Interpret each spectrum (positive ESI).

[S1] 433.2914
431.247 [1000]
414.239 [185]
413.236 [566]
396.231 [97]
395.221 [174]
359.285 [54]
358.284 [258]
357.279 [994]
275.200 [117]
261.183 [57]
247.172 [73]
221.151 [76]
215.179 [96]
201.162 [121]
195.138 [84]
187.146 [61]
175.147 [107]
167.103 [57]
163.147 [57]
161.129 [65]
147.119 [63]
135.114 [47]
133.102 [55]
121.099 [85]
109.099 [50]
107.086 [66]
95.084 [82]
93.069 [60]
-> The ion is C24H42NaO5+. This ion alone may not settle the call. Some main peaks are unassigned, so the spectrum may be mixed. Elutes at 357 s.

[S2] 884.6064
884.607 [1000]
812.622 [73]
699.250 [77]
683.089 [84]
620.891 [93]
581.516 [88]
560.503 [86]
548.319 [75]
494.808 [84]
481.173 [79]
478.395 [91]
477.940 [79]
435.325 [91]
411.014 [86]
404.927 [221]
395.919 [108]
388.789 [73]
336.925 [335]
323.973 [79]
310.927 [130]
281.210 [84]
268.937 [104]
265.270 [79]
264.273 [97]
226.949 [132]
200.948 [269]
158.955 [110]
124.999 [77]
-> Ion formula probably C46H87NNaO13+. This ion alone may not settle the call. Some main peaks are unassigned, so the spectrum may be mixed. Elutes at 399 s.

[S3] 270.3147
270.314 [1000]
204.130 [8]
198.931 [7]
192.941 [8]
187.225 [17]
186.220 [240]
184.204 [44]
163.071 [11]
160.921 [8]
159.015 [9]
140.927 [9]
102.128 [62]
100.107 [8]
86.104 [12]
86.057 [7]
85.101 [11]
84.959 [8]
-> The ion is C18H40N+. A better scan would help confirm this. Elutes at 324 s.

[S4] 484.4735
484.472 [730] (precursor)
438.263 [123]
437.269 [70]
379.960 [78]
353.276 [108]
350.901 [84]
350.195 [72]
345.256 [78]
311.292 [176]
284.322 [82]
284.267 [282]
283.264 [702] (C18H35O2+)
256.266 [256]
255.226 [129]
230.236 [90]
229.235 [198]
228.231 [1000] (C14H30NO+)
228.174 [94]
200.199 [76]
197.091 [96]
184.203 [86]
182.948 [76]
170.051 [100]
140.065 [94]
129.067 [86]
128.958 [86]
102.090 [119]
90.977 [98]
-> Ion formula probably C30H62NO3+. Elutes at 399 s.

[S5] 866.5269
834.458 [76]
829.541 [92]
802.200 [80]
765.282 [85]
710.393 [76]
701.120 [71]
695.261 [117]
690.196 [76]
684.641 [71]
565.245 [115] (C23H42NaO14+)
551.323 [99]
524.757 [73]
488.941 [138]
478.304 [76] (C23H44NO9+)
476.227 [76]
475.236 [443]
474.247 [261]
473.243 [1000]
456.274 [83]
453.258 [78]
438.261 [135]
437.270 [108]
434.270 [73]
415.276 [172]
323.134 [112] (C13H23O9+)
244.097 [76]
87.100 [106]
80.946 [181]
-> Ion formula probably C41H81NNaO14S+. This ion alone may not settle the call. Elutes at 361 s.

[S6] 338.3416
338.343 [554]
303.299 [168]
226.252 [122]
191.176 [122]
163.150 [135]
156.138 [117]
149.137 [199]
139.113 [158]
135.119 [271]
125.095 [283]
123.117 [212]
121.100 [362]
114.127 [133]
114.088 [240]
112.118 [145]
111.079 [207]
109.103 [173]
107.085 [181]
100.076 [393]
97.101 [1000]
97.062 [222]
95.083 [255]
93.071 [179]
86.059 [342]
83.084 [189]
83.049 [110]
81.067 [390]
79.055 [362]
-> The ion is C22H44NO+. Elutes at 374 s.

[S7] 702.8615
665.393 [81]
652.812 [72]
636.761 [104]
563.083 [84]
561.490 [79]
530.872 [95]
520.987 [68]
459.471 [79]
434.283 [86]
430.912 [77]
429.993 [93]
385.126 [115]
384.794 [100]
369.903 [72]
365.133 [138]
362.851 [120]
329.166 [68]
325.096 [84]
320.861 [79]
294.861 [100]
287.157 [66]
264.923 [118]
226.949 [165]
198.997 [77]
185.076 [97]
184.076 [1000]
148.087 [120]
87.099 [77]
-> Probably not a sample metabolite as such: salt cluster ion, C7H14O21P2Na9+. A better scan would help confirm this. Elutes at 385 s.

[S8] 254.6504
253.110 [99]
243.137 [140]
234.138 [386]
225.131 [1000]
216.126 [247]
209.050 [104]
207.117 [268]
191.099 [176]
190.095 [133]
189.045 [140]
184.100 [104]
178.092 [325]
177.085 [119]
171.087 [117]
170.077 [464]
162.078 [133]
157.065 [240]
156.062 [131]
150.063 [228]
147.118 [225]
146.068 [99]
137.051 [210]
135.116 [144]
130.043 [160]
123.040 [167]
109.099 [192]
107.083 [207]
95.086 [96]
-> Formula: undetermined. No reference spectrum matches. Elutes at 358 s.

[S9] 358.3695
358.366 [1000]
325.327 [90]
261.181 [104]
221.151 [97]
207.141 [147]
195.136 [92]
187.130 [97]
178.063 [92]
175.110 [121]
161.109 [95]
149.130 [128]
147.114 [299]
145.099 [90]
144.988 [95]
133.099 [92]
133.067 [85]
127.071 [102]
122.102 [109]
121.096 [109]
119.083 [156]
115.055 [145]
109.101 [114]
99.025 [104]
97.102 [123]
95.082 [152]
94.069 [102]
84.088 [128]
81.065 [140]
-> Ion formula probably C22H48NO2+. A better scan would help confirm this. Some main peaks are unassigned, so the spectrum may be mixed. Elutes at 376 s.

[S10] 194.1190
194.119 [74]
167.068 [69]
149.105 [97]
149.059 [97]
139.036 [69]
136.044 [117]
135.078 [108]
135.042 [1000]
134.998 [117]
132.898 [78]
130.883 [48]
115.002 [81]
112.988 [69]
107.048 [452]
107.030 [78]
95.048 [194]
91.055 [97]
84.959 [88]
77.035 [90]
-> Fragments with one fitting formula: 91.055 C7H7+. Formula: undetermined. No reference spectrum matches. Elutes at 331 s.

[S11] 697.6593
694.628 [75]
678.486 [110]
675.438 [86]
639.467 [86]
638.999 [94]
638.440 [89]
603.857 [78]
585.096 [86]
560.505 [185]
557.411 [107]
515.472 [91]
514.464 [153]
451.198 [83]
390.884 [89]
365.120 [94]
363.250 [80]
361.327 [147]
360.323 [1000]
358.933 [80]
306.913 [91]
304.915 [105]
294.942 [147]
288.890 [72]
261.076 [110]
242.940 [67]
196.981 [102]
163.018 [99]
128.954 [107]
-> The ion is C44H86N2NaO2+. A better scan would help confirm this. Elutes at 389 s.

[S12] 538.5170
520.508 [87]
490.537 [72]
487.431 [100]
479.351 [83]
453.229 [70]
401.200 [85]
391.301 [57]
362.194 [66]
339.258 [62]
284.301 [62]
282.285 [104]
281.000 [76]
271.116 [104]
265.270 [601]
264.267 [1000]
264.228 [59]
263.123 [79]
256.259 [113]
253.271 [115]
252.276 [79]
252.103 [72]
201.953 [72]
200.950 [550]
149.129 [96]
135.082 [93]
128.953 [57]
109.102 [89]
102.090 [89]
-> Ion formula probably C34H68NO3+. Some main peaks are unassigned, so the spectrum may be mixed. Elutes at 387 s.

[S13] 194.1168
177.168 [64]
149.115 [62]
140.949 [72]
136.052 [130] (C8H8O2+•)
136.036 [72]
135.043 [1000]
132.082 [70] (C9H10N+ loss of C2H6O2)
128.986 [66]
121.083 [90]
111.045 [112] (C6H7O2+ loss of C5H9N)
107.049 [709] (C7H7O+ loss of C4H9NO)
98.059 [194] (C5H8NO+ loss of C6H8O)
96.083 [90]
91.054 [52] (C7H7+ loss of C4H9NO2)
87.081 [84] (C5H11O+ loss of C6H5NO)
81.034 [52] (C5H5O+ loss of C6H11NO)
-> The ion is C11H16NO2+. Elutes at 363 s.
Possible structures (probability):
- 14% (4-carboxyphenyl)methyl-trimethylazanium, C[N+](C)(C)Cc1ccc(C(=O)O)cc1 as [M]+
- 3% 2-phenyl-2-(trimethylazaniumyl)acetate, C[N+](C)(C)C(C(=O)[O-])c1ccccc1 as [M+H]+
- 3% C[N+](C)(C)CC(=O)c1ccc(O)cc1 as [M]+ (in silico)
- 80% none of these

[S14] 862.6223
860.623 [60]
844.593 [66]
724.284 [62]
690.976 [71]
682.842 [65]
595.087 [68]
525.832 [81]
521.507 [169]
520.507 [525] (C34H66NO2+)
504.499 [96]
499.154 [79]
464.962 [76]
454.209 [65] (C22H32NO9+)
405.053 [66]
388.864 [83]
320.860 [65]
294.931 [79]
282.275 [122]
280.265 [75] (C18H34NO+)
265.270 [104]
264.268 [1000] (C18H34N+)
252.266 [194]
242.940 [83]
226.951 [97]
204.085 [113] (C8H14NO5+)
200.951 [130] (C2HO11+)
186.077 [91] (C8H12NO4+)
90.974 [117]
-> Likely the lipid Hex2Cer 34:1;O2 (C46H87NO13, [M+H]+). Elutes at 399 s.

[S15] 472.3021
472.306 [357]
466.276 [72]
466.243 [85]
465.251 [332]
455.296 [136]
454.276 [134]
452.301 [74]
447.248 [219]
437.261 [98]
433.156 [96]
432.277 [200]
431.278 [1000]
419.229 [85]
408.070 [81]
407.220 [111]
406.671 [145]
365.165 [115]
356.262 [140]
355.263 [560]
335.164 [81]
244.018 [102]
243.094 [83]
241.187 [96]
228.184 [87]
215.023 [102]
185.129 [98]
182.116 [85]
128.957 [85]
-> Ion formula probably C26H43NNaO5+. A better scan would help confirm this. Elutes at 299 s.

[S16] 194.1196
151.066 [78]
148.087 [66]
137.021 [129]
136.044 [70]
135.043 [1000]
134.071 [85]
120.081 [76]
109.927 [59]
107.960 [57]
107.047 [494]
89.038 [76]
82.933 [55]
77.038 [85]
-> Fragments with one fitting formula: 120.081 C8H10N+. Formula: undetermined. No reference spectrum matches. Elutes at 297 s.

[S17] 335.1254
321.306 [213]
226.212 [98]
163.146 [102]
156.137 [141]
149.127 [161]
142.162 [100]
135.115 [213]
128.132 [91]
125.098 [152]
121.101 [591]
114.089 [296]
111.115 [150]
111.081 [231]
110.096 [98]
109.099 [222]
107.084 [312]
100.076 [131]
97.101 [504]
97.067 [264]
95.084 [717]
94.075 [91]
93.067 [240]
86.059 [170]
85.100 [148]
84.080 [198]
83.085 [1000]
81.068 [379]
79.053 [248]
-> Fragments with one fitting formula: 121.101 C9H13+, 111.081 C7H11O+, 110.096 C7H12N+, 97.101 C7H13+, 86.059 C4H8NO+, 84.080 C5H10N+, 83.085 C6H11+. Formula: undetermined. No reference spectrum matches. Elutes at 391 s.

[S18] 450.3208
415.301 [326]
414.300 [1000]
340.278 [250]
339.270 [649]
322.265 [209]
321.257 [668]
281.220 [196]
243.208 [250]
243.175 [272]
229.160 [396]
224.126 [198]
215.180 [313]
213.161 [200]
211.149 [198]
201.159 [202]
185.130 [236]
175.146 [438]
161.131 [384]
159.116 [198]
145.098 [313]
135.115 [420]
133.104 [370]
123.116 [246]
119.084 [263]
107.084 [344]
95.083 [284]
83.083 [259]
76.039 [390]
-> The ion is C26H44NO5+. A better scan would help confirm this. Elutes at 305 s.

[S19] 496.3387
313.270 [40]
289.921 [32]
185.076 [75]
184.072 [1000] (C9H12O4+•)
158.967 [77]
128.955 [45]
125.000 [34]
104.105 [457]
86.095 [124] (C5H12N+)
-> The ion is C24H51NO7P+. Likely class: Glycerophospholipids. A better scan would help confirm this. Elutes at 371 s.

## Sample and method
MS platform: maXis
Preparation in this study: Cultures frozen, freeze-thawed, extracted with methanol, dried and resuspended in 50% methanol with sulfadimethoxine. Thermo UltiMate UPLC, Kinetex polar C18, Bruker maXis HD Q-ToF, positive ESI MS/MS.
Sample metadata: extract: methanol; time: 72 h anaerobic incubation; strain: Bacteroides dorei 5_1_36/D4; method: polar C18 reverse phase, positive ESI, maXis Q-ToF; medium: fecal culture medium with bile salts; run type: medium control
Study: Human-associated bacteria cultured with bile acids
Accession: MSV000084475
